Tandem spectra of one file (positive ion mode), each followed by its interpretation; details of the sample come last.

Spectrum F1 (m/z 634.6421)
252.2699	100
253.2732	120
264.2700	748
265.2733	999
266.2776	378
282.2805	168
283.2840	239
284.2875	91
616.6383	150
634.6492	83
Composition C42H82NO2+; not identified further. What was isolated is the M+2 isotope of that ion. It comes off at 1530 s.

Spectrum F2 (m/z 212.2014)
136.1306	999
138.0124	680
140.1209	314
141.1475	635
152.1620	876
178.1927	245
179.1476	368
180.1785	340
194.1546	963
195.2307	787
Tentative composition C13H26NO+. Some main peaks are unassigned, so the spectrum may be mixed. It comes off at 1531 s.

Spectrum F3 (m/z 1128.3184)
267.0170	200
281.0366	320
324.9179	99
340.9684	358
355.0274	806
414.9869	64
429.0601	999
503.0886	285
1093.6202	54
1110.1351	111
Likely siloxane background ion. A better scan would help confirm this. (p = 0.93). It comes off at 1534 s.

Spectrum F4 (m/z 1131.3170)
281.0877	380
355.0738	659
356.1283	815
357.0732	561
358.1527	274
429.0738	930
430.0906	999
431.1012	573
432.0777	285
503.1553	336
Likely siloxane background ion. A better scan would help confirm this. (p = 0.93). It comes off at 1535 s.

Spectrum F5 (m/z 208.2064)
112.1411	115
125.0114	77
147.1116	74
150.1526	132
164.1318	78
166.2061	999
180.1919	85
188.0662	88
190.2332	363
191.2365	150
Tentative composition C14H26N+. A better scan would help confirm this. Some main peaks are unassigned, so the spectrum may be mixed. It comes off at 1535 s.

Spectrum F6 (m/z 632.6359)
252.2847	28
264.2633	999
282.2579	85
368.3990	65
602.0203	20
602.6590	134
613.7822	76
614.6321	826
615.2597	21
Composition C42H82NO2+; not identified further. A better scan would help confirm this. Some main peaks are unassigned, so the spectrum may be mixed. It comes off at 1536 s.

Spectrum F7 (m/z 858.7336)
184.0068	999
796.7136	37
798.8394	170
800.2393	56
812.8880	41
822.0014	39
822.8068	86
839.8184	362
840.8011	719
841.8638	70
Tentative composition C50H101NO7P+. A better scan would help confirm this. It comes off at 1542 s.

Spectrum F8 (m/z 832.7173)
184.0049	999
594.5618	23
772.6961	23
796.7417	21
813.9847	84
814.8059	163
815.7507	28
Tentative composition C48H99NO7P+. A better scan would help confirm this. Some main peaks are unassigned, so the spectrum may be mixed. It comes off at 1543 s.

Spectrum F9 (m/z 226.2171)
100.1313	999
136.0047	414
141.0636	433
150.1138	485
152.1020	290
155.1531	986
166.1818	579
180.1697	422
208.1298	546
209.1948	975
Tentative composition C14H28NO+. Some main peaks are unassigned, so the spectrum may be mixed. It comes off at 1550 s.

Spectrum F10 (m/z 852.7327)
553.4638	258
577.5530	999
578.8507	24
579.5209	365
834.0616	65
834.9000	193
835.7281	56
Composition C51H98NO8+; not identified further. A better scan would help confirm this. It comes off at 1552 s.

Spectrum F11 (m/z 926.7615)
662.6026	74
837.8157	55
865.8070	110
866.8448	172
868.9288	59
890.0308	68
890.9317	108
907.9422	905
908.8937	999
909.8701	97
Tentative composition C54H105NO8P+. This ion alone may not settle the call. Some main peaks are unassigned, so the spectrum may be mixed. It comes off at 1552 s.

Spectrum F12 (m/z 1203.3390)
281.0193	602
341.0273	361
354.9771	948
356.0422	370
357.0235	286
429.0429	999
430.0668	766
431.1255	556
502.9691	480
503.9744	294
Likely siloxane background ion. A better scan would help confirm this. (p = 0.93). It comes off at 1553 s.

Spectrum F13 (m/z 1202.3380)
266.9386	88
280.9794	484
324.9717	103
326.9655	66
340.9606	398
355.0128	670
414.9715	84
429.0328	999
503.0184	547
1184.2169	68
Likely siloxane background ion. A better scan would help confirm this. (p = 0.93). It comes off at 1554 s.

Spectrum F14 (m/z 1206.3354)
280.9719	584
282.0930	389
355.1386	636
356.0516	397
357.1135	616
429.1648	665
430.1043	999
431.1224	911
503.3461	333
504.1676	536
Likely siloxane background ion. A better scan would help confirm this. (p = 0.93). It comes off at 1555 s.

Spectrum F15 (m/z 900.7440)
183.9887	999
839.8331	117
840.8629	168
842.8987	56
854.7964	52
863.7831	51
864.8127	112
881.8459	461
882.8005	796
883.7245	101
Tentative composition C52H103NO8P+. It comes off at 1556 s.

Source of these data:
Organism or sample type: Homo sapiens
Acquired on: LTQ Orbitrap Velos
Preparation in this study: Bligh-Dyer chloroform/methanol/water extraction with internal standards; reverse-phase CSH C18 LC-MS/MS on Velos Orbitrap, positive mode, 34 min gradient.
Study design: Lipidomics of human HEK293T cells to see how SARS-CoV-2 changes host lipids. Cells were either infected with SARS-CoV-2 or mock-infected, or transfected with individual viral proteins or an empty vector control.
Sample metadata: strain: HEK293T-ACE2; material: cells; time: 24 h; treatment: SARS-CoV-2 infection (USA-WA1/2020)
Data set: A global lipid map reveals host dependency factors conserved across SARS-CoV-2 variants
